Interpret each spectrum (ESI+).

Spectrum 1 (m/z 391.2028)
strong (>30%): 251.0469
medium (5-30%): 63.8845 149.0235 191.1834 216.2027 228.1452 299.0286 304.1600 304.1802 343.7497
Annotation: Tentatively Isodecyl diphenyl phosphate, CC(C)CCCCCCCOP(=O)(Oc1ccccc1)Oc1ccccc1 (C22H31O4P, [M+H]+). Estimated probability 0.57. RT 25.0 min.
Peak assignments: 251.0469 = C12H12O4P+ (C10H20 lost)

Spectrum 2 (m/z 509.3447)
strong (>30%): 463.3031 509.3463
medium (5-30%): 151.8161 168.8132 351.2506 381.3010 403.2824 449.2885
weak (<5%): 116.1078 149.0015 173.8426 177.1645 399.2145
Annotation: Mass differences fit C2H6O to 463.3031. Formula candidates: C27H50NaO7+ 0.45. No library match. RT 25.7 min.

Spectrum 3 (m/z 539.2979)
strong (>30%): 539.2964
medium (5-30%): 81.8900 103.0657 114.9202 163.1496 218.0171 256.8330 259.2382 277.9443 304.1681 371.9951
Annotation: The ion is C27H48KO8+. This ion alone may not settle the call. RT 26.1 min.

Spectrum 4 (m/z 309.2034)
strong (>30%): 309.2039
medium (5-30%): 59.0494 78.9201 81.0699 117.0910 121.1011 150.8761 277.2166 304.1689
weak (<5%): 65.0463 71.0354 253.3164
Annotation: Best ion formula, uncertain: C16H30NaO4+. The call may need more than this one scan. RT 26.4 min.

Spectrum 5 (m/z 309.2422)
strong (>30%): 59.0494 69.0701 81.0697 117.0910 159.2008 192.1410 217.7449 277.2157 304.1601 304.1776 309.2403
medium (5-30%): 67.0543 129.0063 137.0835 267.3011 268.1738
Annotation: Best ion formula, uncertain: C19H33O3+. RT 26.4 min.

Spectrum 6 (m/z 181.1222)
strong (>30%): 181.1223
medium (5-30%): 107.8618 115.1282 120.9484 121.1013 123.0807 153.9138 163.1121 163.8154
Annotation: C11H17O2+; most likely C11H16O2 as [M+H]+. No structure assigned. RT 26.8 min.

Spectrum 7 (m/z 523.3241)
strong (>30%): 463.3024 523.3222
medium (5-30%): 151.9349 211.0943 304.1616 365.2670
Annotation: C27H48NaO8+; most likely C27H48O8 as [M+Na]+. No structure assigned. Estimated probability 0.71. RT 27.8 min.
Possible structures for C27H48O8 [M+Na]+ (probability): 2,3-diacetyloxypropyl 12-acetyloxyoctadecanoate, CCCCCCC(CCCCCCCCCCC(=O)OCC(COC(C)=O)OC(C)=O)OC(C)=O (44%); not listed (56%)
Peak assignments: 211.0943 = C9H16NaO4+; 365.2670 = C20H38NaO4+ (C7H10O4 lost); 463.3024 = C25H44NaO6+ (C2H4O2 lost); 523.3222 = precursor

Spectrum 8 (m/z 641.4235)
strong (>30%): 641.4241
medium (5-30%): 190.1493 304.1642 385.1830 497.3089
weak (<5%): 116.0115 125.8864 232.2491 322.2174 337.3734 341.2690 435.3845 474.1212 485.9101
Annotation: Best ion formula, uncertain: C33H62NaO10+. Estimated probability 0.51. RT 27.9 min.
Peak assignments: 341.2690 = C20H37O4+; 385.1830 = C17H30NaO8+; 435.3845 = C28H51O3+; 497.3089 = C25H46NaO8+ (C8H16O2 lost); 641.4241 = precursor

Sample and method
Listed for the study as a whole: Synechococcus, environmental samples
Instrument: Q Exactive HF
Preparation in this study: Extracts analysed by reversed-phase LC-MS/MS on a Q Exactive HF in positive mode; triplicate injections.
Material: algae extract
Method: positive mode LC-MS/MS, Q Exactive HF
Project: DOM Interlab-LCMS 2021 - Lab24
